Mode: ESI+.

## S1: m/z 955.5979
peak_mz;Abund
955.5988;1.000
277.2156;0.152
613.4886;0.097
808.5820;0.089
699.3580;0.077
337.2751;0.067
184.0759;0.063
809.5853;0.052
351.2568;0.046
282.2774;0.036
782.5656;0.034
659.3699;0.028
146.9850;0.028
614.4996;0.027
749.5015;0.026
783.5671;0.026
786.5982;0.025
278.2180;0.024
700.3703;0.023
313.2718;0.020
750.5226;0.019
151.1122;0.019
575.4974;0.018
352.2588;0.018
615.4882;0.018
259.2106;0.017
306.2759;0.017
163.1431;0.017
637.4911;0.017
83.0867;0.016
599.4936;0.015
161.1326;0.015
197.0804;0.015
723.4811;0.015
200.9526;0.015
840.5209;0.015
Fragments with one fitting formula: 161.1326 C12H17+, 151.1122 C10H15O+. No confident formula. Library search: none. Elutes at 9.3 min.

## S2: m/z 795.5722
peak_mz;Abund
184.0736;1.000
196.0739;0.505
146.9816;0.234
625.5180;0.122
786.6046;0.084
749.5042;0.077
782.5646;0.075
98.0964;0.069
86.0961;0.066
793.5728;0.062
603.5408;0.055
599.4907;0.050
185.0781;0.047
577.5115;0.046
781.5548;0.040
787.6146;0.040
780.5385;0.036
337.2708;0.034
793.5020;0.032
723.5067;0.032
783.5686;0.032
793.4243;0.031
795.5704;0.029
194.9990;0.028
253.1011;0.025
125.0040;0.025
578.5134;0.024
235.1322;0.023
Ion formula probably C45H81NO8P+. The selected precursor is its M+1 isotope peak. Elutes at 9.2 min.

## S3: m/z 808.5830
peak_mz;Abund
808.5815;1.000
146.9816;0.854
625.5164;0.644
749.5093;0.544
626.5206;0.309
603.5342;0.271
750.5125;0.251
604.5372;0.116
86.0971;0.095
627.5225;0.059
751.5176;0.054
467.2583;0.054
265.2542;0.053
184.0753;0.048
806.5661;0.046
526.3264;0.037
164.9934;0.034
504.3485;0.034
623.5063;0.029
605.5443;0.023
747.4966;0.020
Likely formula C44H84NO8P ([M+Na]+, ion C44H84NNaO8P+). Likely class: Glycerophospholipids. Elutes at 8.7 min.
Fragment ions: 86.0971: C5H12N+; 146.9816: C2H5NaO4P+; 164.9934: C2H7NaO5P+; 184.0753: C12H10NO+; 526.3264: C26H50NNaO6P+; 749.5093: C41H75NaO8P+ (C3H9N lost); 808.5815: precursor

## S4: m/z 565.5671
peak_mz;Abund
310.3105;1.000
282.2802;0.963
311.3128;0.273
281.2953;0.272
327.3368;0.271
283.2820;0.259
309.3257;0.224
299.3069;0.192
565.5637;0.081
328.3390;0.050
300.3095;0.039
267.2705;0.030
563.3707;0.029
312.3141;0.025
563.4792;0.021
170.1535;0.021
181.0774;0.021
Tentatively N-[2-(hexadecanoylamino)ethyl]octadecanamide, CCCCCCCCCCCCCCCCCC(=O)NCCNC(=O)CCCCCCCCCCCCCCC or a related isomer (C36H72N2O2, [M+H]+). Likely class: Fatty Acyls. Elutes at 9.5 min.
Fragment ions: 281.2953: C18H37N2+; 282.2802: C18H36NO+; 299.3069: C18H39N2O+; 310.3105: C20H40NO+; 327.3368: C20H43N2O+; 565.5637: precursor
Possible structures for C36H72N2O2 [M+H]+ (probability): N-[2-(hexadecanoylamino)ethyl]octadecanamide, CCCCCCCCCCCCCCCCCC(=O)NCCNC(=O)CCCCCCCCCCCCCCC (0.49); not listed (0.51)

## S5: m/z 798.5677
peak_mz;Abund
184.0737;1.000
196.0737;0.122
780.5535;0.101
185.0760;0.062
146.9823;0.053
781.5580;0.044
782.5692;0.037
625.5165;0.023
Likely the lipid PC 36:4;O (C44H80NO9P, [M+H]+). This scan alone may not settle the call. Elutes at 9.2 min.
Fragment ions: 184.0737: C5H15NO4P+; 196.0737: C6H15NO4P+; 780.5535: C44H79NO8P+ (H2O lost)

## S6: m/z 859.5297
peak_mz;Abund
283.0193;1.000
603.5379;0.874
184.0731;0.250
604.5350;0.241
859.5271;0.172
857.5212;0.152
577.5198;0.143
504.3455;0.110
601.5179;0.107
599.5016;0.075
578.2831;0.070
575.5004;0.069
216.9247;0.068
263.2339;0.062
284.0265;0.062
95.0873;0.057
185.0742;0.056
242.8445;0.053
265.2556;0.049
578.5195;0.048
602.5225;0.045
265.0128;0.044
Ion formula probably C43H81NaO13P+. Elutes at 9.2 min.
Fragment ions: 184.0731: C9H12O4+•; 283.0193: C6H13NaO9P+; 575.5004: C35H68NaO4+; 599.5016: C37H68NaO4+; 601.5179: C37H70NaO4+; 603.5379: C39H71O4+

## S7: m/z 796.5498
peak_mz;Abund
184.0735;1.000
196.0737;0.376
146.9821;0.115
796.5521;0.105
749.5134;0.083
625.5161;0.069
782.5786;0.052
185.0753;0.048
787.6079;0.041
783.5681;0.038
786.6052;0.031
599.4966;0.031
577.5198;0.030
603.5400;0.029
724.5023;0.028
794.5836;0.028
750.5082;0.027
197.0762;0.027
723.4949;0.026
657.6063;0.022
Likely formula C44H78NO9P ([M+H]+, ion C44H79NO9P+). Likely class: Glycerophospholipids. Elutes at 9.6 min.
Fragment ions: 184.0735: C5H15NO4P+; 196.0737: C6H15NO4P+; 625.5161: C34H74O7P+ (C10H5NO2 lost); 749.5134: C43H74O8P+ (CH5NO lost); 796.5521: precursor

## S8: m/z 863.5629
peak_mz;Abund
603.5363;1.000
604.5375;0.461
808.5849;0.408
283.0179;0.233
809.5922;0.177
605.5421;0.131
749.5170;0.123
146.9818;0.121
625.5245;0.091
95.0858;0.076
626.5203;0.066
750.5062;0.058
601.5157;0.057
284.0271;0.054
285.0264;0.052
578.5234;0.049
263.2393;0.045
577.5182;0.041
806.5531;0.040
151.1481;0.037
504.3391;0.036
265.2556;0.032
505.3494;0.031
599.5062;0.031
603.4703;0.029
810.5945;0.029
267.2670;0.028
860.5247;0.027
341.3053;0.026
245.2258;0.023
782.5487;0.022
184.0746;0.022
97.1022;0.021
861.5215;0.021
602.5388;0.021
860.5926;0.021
Likely formula C45H83O13P ([M+H]+, ion C45H84O13P+). Likely class: Glycerophospholipids. Elutes at 9.2 min.
Fragment ions: 95.0858: C7H11+; 577.5182: C37H69O4+; 603.5363: C39H71O4+; 749.5170: C36H78O13P+ (C9H6 lost)

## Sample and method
Source given for the study: food metagenome
Mass spectrometer: maXis
Preparation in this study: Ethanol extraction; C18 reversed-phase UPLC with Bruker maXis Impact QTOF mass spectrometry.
Sample metadata: extract: ethanol; material: food; method: C18 RP-UPLC, Bruker maXis Impact QTOF
Title: ONR - Human Diet - QTOF
Repository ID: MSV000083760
